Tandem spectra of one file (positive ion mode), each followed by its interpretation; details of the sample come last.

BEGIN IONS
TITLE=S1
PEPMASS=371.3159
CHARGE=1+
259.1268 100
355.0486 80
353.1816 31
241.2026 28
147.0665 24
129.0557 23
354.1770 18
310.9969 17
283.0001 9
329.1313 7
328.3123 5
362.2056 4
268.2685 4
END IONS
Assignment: Composition C22H43O4+; not identified further. A better scan would help confirm this. Some main peaks are unassigned, so the spectrum may be mixed. Eluted at 4733 s.

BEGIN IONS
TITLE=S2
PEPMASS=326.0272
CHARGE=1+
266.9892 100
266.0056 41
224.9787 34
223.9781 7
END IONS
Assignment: Reads as inorganic or metal-containing ion. A better scan would help confirm this. Confidence 0.78. Eluted at 4825 s.

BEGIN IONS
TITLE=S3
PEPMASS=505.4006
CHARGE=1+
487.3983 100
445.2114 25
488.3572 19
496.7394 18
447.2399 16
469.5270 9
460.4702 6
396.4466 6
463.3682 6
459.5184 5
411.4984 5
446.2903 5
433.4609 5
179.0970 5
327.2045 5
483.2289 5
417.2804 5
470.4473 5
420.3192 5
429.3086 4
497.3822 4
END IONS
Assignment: Ion formula probably C30H53N2O4+. A better scan would help confirm this. Some main peaks are unassigned, so the spectrum may be mixed. Eluted at 4729 s.

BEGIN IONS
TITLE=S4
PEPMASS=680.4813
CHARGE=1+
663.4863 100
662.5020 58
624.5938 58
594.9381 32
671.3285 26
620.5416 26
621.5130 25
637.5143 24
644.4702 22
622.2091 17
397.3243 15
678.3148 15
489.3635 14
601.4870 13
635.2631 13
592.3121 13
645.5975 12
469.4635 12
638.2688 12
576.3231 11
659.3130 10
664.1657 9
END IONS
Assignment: Ion formula probably C42H67NO4P+. Another ion of the same compound would help confirm this. Eluted at 4787 s.

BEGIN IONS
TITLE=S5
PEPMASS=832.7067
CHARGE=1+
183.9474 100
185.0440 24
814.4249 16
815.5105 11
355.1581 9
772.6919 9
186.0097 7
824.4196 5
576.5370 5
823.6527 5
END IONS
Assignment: Ion formula probably C48H97NO7P+. The selected precursor is its M+2 isotope peak. Eluted at 4784 s.

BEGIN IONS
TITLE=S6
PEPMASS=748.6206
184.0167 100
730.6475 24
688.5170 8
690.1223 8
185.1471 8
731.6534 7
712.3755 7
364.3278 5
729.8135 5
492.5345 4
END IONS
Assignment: Ion formula probably C42H87NO7P+. Confidence 0.55. Eluted at 4764 s.
Peak formulas, by exact mass: 184.0167 = C7H7NO3P+

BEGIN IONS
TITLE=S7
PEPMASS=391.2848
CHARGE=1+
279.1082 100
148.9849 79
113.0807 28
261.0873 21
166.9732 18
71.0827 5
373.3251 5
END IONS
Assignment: Ion formula probably C24H39O4+. A better scan would help confirm this. Some main peaks are unassigned, so the spectrum may be mixed. Eluted at 4711 s.

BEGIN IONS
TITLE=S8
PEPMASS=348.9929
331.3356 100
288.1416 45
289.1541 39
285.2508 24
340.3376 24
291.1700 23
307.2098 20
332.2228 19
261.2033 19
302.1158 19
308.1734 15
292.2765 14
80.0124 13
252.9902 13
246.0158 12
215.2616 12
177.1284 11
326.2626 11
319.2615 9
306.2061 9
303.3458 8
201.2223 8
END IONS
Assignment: Reads as inorganic or metal-containing ion. A better scan would help confirm this. Confidence 0.78. Eluted at 4828 s.

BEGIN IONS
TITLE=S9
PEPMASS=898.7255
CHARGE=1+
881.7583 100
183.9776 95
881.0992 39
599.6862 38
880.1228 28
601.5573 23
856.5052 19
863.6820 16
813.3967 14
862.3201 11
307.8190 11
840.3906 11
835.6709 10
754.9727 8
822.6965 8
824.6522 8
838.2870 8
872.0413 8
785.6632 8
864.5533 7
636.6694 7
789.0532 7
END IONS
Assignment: Ion formula probably C52H101NO8P+. Eluted at 4693 s.

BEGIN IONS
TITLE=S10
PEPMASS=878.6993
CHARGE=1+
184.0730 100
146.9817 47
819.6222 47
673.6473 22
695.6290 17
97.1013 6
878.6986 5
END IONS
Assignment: Ion formula probably C52H97NO7P+. This spectrum alone may not be enough to confirm it. Confidence 0.62. Eluted at 4748 s.
Peak formulas, by exact mass: 97.1013 = C7H13+ | 184.0730 = C5H15NO4P+ | 673.6473 = C45H85O3+ | 819.6222 = C49H88O7P+ (C3H9N lost) | 878.6986 = C52H97NO7P+ precursor

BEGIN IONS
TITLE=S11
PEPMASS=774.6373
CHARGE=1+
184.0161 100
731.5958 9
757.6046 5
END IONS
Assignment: Tentatively the lipid PC O-36:1 (C44H88NO7P, [M+H]+). A better scan would help confirm this. Confidence 0.69. Eluted at 4809 s.
Peak formulas, by exact mass: 184.0161 = C7H7NO3P+ | 731.5958 = C42H84O7P+ (C2H5N lost)

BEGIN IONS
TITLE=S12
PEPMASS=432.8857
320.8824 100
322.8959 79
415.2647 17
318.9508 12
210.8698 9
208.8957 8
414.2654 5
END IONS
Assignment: Reads as inorganic or metal-containing ion. A better scan would help confirm this. Confidence 0.78. Eluted at 4712 s.

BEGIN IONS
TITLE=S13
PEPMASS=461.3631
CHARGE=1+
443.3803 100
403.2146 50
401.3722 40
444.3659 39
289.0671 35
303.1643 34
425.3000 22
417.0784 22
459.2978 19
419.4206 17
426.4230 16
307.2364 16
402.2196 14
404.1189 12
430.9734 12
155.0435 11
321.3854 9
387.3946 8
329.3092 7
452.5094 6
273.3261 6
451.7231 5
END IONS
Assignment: Ion formula probably C29H49O4+. A better scan would help confirm this. Eluted at 4762 s.

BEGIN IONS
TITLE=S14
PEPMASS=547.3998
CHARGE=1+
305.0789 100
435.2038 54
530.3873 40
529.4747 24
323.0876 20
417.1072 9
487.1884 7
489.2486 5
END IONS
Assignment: Composition C33H55O6+; not identified further. A better scan would help confirm this. Some main peaks are unassigned, so the spectrum may be mixed. Eluted at 4748 s.

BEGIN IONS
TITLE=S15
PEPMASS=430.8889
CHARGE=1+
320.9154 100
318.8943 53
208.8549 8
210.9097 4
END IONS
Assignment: Reads as inorganic or metal-containing ion. A better scan would help confirm this. Confidence 0.78. Eluted at 4730 s.

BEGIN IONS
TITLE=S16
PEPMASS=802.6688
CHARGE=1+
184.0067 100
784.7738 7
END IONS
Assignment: Ion formula probably C46H93NO7P+. A better scan would help confirm this. Eluted at 4735 s.

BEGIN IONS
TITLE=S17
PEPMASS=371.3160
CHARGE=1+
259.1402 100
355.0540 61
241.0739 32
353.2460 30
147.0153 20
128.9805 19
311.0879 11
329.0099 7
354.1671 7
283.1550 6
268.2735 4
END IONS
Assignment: Composition C22H43O4+; not identified further. A better scan would help confirm this. Some main peaks are unassigned, so the spectrum may be mixed. Eluted at 4805 s.

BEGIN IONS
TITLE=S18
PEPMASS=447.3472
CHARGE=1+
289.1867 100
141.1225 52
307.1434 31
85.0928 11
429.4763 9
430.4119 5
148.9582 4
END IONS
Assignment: Ion formula probably C28H47O4+. Another ion of the same compound would help confirm this. Some main peaks are unassigned, so the spectrum may be mixed. Eluted at 4775 s.

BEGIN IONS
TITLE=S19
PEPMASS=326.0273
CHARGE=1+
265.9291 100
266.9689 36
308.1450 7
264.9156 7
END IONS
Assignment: Reads as inorganic or metal-containing ion. A better scan would help confirm this. Confidence 0.78. Eluted at 4697 s.

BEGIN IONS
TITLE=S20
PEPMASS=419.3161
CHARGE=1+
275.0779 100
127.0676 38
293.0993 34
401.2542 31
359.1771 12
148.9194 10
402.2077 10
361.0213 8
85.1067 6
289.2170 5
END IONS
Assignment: Composition C26H43O4+; not identified further. A better scan would help confirm this. Some main peaks are unassigned, so the spectrum may be mixed. Eluted at 4793 s.

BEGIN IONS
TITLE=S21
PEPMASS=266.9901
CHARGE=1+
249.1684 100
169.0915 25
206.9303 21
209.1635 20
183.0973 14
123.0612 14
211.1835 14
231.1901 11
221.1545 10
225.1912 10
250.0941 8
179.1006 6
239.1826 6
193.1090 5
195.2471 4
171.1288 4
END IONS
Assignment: Reads as inorganic or metal-containing ion. A better scan would help confirm this. Confidence 0.78. Eluted at 4696 s.

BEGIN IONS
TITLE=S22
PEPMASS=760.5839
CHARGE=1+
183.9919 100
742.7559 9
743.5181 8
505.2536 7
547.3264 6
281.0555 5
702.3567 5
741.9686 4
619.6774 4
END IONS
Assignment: Ion formula probably C42H83NO8P+. Confidence 0.80. Eluted at 4767 s.
Peak formulas, by exact mass: 183.9919 = C7H5O4P+•

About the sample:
Sample origin: Homo sapiens
Acquired on: LTQ Orbitrap Velos
Strain: Calu-3
Treatment: mock infection
Material: cultured lung cells, lipid extract
Extract: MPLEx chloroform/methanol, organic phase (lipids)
Time: 12 h
Method: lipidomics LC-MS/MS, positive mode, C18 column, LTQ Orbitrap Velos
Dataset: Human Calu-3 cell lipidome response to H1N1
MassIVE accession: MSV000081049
